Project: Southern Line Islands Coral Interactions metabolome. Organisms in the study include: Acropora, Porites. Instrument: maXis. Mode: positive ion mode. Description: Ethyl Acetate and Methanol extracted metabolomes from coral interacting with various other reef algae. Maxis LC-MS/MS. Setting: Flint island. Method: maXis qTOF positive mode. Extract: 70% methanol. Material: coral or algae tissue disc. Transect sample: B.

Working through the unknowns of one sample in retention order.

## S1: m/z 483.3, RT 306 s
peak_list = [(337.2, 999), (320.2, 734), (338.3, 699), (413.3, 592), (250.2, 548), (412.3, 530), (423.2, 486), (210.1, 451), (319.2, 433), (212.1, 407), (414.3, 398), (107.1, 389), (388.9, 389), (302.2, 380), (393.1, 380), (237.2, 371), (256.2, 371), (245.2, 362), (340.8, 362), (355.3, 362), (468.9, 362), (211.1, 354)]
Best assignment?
Likely glycocholic acid, CC(CCC(=O)NCC(=O)O)C1CCC2C3C(O)CC4CC(O)CCC4(C)C3CC(O)C12C or a close isomer (C26H43NO6, [M+NH4]+). This scan alone may not settle the call.
Possible structures for C26H43NO6 [M+NH4]+ (probability): glycocholic acid, CC(CCC(=O)NCC(=O)O)C1CCC2C3C(O)CC4CC(O)CCC4(C)C3CC(O)C12C (0.39) | CC(CCC(=O)NCC(=O)O)C1CCC2C3(O)CCC4CC(O)CCC4(C)C3CC(O)C12C (0.07) | CC(CCC(=O)NCC(=O)O)C1CCC2C3CC(O)C4CC(O)CCC4(C)C3CC(O)C12C (0.05) | glycohyocholic acid, CC(CCC(=O)NCC(=O)O)C1CCC2C3C(O)C(O)C4CC(O)CCC4(C)C3CCC12C (0.03) | not listed (0.46)

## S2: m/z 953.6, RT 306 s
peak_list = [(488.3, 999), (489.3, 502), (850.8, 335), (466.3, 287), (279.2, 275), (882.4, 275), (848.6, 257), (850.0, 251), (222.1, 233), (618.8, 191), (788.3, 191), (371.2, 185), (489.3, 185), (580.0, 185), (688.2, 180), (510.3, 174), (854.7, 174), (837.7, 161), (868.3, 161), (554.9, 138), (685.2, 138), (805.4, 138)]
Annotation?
Tentative composition C52H86N2NaO12+. This scan alone may not settle the call.

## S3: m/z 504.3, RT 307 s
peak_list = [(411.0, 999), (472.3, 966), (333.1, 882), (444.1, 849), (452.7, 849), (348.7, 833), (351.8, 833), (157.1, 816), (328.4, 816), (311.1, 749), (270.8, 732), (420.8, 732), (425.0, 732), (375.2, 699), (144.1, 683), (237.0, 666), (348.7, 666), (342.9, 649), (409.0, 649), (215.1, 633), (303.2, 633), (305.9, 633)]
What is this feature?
Tentative composition C26H43KNO6+. Another ion of the same compound would help confirm this.

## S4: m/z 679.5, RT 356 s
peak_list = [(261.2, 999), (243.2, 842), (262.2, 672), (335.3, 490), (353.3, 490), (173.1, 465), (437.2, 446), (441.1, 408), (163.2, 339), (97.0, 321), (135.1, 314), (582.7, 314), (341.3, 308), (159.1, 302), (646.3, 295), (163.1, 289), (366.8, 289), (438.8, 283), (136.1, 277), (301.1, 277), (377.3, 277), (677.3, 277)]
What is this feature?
Tentative composition C39H68O7P+.

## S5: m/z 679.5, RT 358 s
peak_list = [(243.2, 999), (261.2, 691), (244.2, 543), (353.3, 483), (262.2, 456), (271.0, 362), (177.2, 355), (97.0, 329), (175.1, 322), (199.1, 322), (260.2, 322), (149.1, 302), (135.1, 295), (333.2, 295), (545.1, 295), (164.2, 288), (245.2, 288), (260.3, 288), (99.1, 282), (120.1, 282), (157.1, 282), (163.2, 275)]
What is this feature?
Tentative composition C39H68O7P+.

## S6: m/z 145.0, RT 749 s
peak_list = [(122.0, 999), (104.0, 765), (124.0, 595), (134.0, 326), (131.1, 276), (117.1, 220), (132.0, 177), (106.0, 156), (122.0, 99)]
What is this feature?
Likely inorganic or metal-containing ion.

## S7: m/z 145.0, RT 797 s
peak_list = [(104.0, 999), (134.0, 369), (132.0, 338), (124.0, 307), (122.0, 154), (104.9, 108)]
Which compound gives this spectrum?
Likely inorganic or metal-containing ion.
